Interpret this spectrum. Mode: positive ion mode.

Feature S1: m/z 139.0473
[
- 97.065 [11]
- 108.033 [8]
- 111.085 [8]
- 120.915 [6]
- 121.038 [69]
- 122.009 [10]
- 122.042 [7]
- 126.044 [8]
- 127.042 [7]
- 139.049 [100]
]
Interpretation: Tentative formulas, best first: C4H8N2NaO2+ 0.10. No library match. tR 0.5 min.
